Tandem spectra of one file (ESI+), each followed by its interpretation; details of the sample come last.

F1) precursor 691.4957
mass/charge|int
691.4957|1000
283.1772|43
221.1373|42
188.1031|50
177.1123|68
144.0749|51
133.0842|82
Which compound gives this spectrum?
Ion C35H72NaO11+, likely [M+Na]+ of C35H72O11; structure open. This ion alone may not settle the call. (p = 0.77). RT = 596 s.
Assigned peaks: 691.4957: C35H72NaO11+ (precursor) | 283.1772: C12H27O7+ | 221.1373: C10H21O5+ | 177.1123: C8H17O4+ | 133.0842: C6H13O3+

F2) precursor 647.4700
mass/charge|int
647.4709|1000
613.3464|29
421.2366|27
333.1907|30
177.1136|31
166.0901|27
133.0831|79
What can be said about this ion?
Tentative composition C33H68NaO10+. RT = 599 s

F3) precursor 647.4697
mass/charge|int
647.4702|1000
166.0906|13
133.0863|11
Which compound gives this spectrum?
Tentative composition C33H68NaO10+. This scan alone may not settle the call. RT = 601 s

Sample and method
Organism listed for the study: Homo sapiens
MS platform: maXis
Health: asthma
Material: child mattress dust
Project: Mattress Dust
